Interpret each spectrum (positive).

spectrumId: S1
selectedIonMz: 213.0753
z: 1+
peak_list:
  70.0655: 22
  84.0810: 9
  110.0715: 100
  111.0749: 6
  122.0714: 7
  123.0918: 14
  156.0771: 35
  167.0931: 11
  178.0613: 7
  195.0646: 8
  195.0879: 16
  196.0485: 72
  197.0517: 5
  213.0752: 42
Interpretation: Ion C6H14KN4O2+, likely [M+K]+ of C6H14N4O2; structure open. This scan alone may not settle the call. (p = 0.85). Elutes at 0.3 min.
Fragment ions: 70.0655 C4H8N+ | 84.0810 C5H10N+ | 110.0715 C5H8N3+ | 122.0714 C6H8N3+ (H6KNO2 lost) | 156.0771 C6H10N3O2+ (H4KN lost) | 195.0646 C6H12KN4O+ (H2O lost) | 196.0485 C6H11KN3O2+ (NH3 lost) | 213.0752 C6H14KN4O2+ precursor
Candidates for C6H14N4O2 [M+K]+, with the chance of each: Arginine, NC(N)=NCCCC(N)C(=O)O 25% | something else 75%

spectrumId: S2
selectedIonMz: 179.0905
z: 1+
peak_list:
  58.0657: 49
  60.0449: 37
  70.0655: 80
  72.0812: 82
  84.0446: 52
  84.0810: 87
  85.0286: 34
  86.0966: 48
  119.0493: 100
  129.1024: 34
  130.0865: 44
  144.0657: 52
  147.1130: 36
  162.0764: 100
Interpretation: Fragments with one fitting formula: 86.0966 C5H12N+, 84.0810 C5H10N+, 84.0446 C4H6NO+, 72.0812 C4H10N+, 70.0655 C4H8N+, 60.0449 C2H6NO+, 58.0657 C3H8N+. Commonly read as 86.0966 (leucine or isoleucine immonium), 84.0810 (lysine or pipecolate immonium), 84.0446 (glutamate or glutamine fragment), though other structures fit. No confident formula. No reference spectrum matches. Elutes at 0.3 min.

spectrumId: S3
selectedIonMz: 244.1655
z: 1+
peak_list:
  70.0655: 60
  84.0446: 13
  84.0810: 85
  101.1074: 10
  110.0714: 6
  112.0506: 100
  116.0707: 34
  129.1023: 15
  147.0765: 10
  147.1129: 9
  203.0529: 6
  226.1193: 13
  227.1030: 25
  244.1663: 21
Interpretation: Tentatively Lysylproline, NCCCCC(N)C(=O)N1CCCC1C(=O)O or a related isomer (C11H21N3O3, [M+H]+). (p = 0.65). Elutes at 0.3 min.
Fragment ions: 70.0655 C4H8N+ | 84.0446 C4H6NO+ | 84.0810 C5H10N+ | 101.1074 C5H13N2+ | 110.0714 C5H8N3+ | 112.0506 C4H6N3O+ | 116.0707 C5H10NO2+ | 129.1023 C6H13N2O+ | 147.0765 C5H11N2O3+ (C6H11N lost) | 147.1129 C6H15N2O2+ (C5H7NO lost) | 244.1663 C11H22N3O3+ precursor
Candidates for C11H21N3O3 [M+H]+, with the chance of each: Lysylproline, NCCCCC(N)C(=O)N1CCCC1C(=O)O 65% | something else 35%

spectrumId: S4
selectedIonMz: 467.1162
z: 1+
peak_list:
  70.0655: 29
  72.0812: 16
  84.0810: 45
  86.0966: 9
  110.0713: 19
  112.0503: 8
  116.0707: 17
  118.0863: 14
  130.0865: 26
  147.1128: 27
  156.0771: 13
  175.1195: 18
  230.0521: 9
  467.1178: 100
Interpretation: Fragments with one fitting formula: 147.1128 C6H15N2O2+, 118.0863 C5H12NO2+, 116.0707 C5H10NO2+, 112.0503 C4H6N3O+, 86.0966 C5H12N+, 84.0810 C5H10N+, 72.0812 C4H10N+, 70.0655 C4H8N+. Commonly read as 86.0966 (leucine or isoleucine immonium), 84.0810 (lysine or pipecolate immonium), 70.0655 (proline immonium), though other structures fit. No confident formula. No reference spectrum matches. Elutes at 0.3 min.

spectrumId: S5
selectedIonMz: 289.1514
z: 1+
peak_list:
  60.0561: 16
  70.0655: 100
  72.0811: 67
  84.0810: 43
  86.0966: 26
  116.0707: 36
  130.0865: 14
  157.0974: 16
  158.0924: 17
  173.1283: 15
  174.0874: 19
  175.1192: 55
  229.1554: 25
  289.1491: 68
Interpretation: Ion C11H21N4O5+, likely [M+H]+ of C11H20N4O5; structure open. (p = 0.82). Elutes at 0.3 min.
Fragment ions: 70.0655 C4H8N+ | 72.0811 C4H10N+ | 84.0810 C5H10N+ | 86.0966 C5H12N+ | 116.0707 C5H10NO2+ | 130.0865 C6H12NO2+ | 157.0974 C7H13N2O2+ | 158.0924 C6H12N3O2+ | 173.1283 C8H17N2O2+ | 174.0874 C6H12N3O3+ | 175.1192 C6H15N4O2+ | 289.1491 C11H21N4O5+ precursor

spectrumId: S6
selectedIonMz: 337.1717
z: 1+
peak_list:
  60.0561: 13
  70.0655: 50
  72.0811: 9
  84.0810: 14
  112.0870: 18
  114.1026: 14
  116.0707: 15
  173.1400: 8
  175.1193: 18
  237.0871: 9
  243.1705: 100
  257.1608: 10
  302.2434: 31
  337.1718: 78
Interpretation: Ion C12H25N4O7+, likely [M+H]+ of C12H24N4O7; structure open. (p = 0.74). Elutes at 0.3 min.
Fragment ions: 70.0655 C4H8N+ | 72.0811 C4H10N+ | 84.0810 C5H10N+ | 112.0870 C5H10N3+ | 114.1026 C5H12N3+ | 116.0707 C5H10NO2+ | 173.1400 C7H17N4O+ | 175.1193 C6H15N4O2+ | 237.0871 C11H13N2O4+ | 257.1608 C11H21N4O3+ (CH4O4 lost) | 337.1718 C12H25N4O7+ precursor

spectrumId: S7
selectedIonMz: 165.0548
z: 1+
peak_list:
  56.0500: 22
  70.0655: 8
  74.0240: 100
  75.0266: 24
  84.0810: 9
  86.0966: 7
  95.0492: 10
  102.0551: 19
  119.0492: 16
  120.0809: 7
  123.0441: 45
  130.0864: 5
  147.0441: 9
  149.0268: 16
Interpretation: Ion formula C9H9O3+; adduct and structure open. May be an in-source fragment. Much of the strong signal is not assigned to this ion. Elutes at 0.3 min.

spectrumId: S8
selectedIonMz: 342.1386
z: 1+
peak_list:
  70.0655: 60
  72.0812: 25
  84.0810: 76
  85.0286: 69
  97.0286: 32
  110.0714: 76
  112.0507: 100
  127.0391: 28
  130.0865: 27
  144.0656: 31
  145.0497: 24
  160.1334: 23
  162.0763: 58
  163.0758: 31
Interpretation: Ion C12H24NO10+, likely [M+H]+ of C12H23NO10; structure open. (p = 0.76). Elutes at 0.3 min.
Fragment ions: 70.0655 C4H8N+ | 72.0812 C4H10N+ | 84.0810 C5H10N+ | 85.0286 C4H5O2+ | 97.0286 C5H5O2+ | 127.0391 C6H7O3+ | 130.0865 C6H12NO2+ | 144.0656 C6H10NO3+ | 145.0497 C6H9O4+ | 160.1334 C8H18NO2+ | 162.0763 C6H12NO4+ | 163.0758 C10H11O2+
Candidates for C12H23NO10 [M+H]+, with the chance of each: Trehalosamine, NC1C(OC2OC(CO)C(O)C(O)C2O)OC(CO)C(O)C1O 8% | 6-(alpha-glucosaminyl)-1D-myo-inositol, NC1C(OC2C(O)C(O)C(O)C(O)C2O)OC(CO)C(O)C1O 6% | 3-trehalosamine, NC1C(O)C(CO)OC(OC2OC(CO)C(O)C(O)C2O)C1O 3% | something else 83%

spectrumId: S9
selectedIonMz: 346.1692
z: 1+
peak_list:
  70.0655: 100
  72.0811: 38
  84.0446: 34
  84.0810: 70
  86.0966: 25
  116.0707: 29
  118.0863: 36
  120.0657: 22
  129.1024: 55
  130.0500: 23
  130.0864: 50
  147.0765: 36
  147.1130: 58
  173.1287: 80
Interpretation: Fragments with one fitting formula: 147.1130 C6H15N2O2+, 147.0765 C5H11N2O3+, 130.0500 C5H8NO3+, 118.0863 C5H12NO2+, 116.0707 C5H10NO2+, 86.0966 C5H12N+, 84.0810 C5H10N+, 84.0446 C4H6NO+, 72.0811 C4H10N+, 70.0655 C4H8N+. Commonly read as 86.0966 (leucine or isoleucine immonium), 84.0810 (lysine or pipecolate immonium), 84.0446 (glutamate or glutamine fragment), though other structures fit. No confident formula. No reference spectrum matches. Elutes at 0.3 min.

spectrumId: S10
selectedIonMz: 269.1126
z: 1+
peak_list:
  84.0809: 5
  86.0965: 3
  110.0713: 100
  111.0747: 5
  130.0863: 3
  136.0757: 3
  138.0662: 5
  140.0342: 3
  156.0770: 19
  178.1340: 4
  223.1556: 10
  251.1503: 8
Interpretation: Tentative composition C12H17N2O5+. This scan alone may not settle the call. Elutes at 0.3 min.

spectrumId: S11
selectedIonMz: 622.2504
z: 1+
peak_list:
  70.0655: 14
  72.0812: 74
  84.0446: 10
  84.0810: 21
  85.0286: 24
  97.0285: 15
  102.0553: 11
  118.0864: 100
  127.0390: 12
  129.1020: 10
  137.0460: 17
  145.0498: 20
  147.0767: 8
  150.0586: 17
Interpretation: Fragments with one fitting formula: 147.0767 C5H11N2O3+, 118.0864 C5H12NO2+, 102.0553 C4H8NO2+, 85.0286 C4H5O2+, 84.0810 C5H10N+, 84.0446 C4H6NO+, 72.0812 C4H10N+, 70.0655 C4H8N+. Commonly read as 84.0810 (lysine or pipecolate immonium), though other structures fit. No confident formula. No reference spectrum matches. Elutes at 0.4 min.

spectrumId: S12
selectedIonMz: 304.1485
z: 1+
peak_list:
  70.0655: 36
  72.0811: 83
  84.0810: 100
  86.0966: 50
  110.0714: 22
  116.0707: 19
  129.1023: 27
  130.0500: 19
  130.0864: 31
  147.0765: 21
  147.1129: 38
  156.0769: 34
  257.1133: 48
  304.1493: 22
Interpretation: Tentative composition C12H22N3O6+. (p = 0.78). Elutes at 0.4 min.
Fragment ions: 70.0655 C4H8N+ | 72.0811 C4H10N+ | 84.0810 C5H10N+ | 86.0966 C5H12N+ | 110.0714 C5H8N3+ | 116.0707 C5H10NO2+ | 129.1023 C6H13N2O+ | 130.0500 C5H8NO3+ | 130.0864 C6H12NO2+ | 147.0765 C5H11N2O3+ | 147.1129 C6H15N2O2+ | 156.0769 C6H10N3O2+ | 257.1133 C11H17N2O5+ (CH5NO lost) | 304.1493 C12H22N3O6+ precursor

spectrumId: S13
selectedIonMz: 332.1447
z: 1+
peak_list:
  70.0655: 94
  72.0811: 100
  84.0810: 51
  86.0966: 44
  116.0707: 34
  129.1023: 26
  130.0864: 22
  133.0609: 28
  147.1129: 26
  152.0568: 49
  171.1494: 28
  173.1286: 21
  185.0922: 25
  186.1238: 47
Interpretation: Candidate ion formulas, none certain: C13H22N3O7+, score 0.62. If right, neutral C13H21N3O7, [M+H]+. Assuming C13H22N3O7+: fragment formulas: 186.1238 C8H16N3O2+, 185.0922 C8H13N2O3+, 173.1286 C8H17N2O2+, 171.1494 C9H19N2O+, 147.1129 C6H15N2O2+, 133.0609 C4H9N2O3+, 130.0864 C6H12NO2+, 129.1023 C6H13N2O+, 116.0707 C5H10NO2+, 86.0966 C5H12N+, 84.0810 C5H10N+, 72.0811 C4H10N+, 70.0655 C4H8N+. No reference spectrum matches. Elutes at 0.4 min.

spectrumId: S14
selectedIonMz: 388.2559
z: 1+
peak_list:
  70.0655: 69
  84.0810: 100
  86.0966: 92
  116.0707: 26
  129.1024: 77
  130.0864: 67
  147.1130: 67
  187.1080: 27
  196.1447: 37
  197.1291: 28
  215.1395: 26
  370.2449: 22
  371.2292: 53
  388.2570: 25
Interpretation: Ion C17H34N5O5+, likely [M+H]+ of C17H33N5O5; structure open. Class: Polypeptides. (p = 0.96). Elutes at 0.4 min.
Fragment ions: 70.0655 C4H8N+ | 84.0810 C5H10N+ | 86.0966 C5H12N+ | 116.0707 C5H10NO2+ | 129.1024 C6H13N2O+ | 130.0864 C6H12NO2+ | 147.1130 C6H15N2O2+ | 187.1080 C8H15N2O3+ | 196.1447 C10H18N3O+ | 197.1291 C10H17N2O2+ | 215.1395 C10H19N2O3+ | 370.2449 C17H32N5O4+ (H2O lost) | 371.2292 C17H31N4O5+ (NH3 lost) | 388.2570 C17H34N5O5+ precursor
Candidates for C17H33N5O5 [M+H]+, with the chance of each: glutaminylisoleucyllysine, CCC(C)C(NC(=O)C(N)CCC(N)=O)C(=O)NC(CCCCN)C(=O)O 16% | glutaminylleucyllysine, CC(C)CC(NC(=O)C(N)CCC(N)=O)C(=O)NC(CCCCN)C(=O)O 14% | something else 70%

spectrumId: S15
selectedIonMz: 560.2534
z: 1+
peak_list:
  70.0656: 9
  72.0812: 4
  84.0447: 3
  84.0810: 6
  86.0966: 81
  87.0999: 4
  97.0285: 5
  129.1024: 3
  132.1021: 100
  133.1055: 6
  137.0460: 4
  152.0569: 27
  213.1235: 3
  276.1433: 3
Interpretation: Fragments with one fitting formula: 86.0966 C5H12N+, 84.0810 C5H10N+, 70.0656 C4H8N+. Commonly read as 86.0966 (leucine or isoleucine immonium), though other structures fit. No confident formula. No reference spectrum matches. Elutes at 0.4 min.

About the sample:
Source: Mus musculus
Instrument: QExactive
Preparation in this study: Fecal pellets dried, homogenized, extracted with 50% methanol, resuspended in 50:50 methanol/water. UHPLC Kinetex C18 with water/acetonitrile 0.1% formic acid gradient, Q Exactive, positive mode, data-dependent MS2.
Study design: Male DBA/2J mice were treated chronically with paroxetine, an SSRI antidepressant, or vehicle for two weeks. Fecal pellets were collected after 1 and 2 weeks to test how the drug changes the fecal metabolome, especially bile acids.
Time: 1 week
Strain: DBA/2J
Material: feces
Data set: Mouse Paroxetine administration
Tags: fecal metabolome, paroxetine, mouse
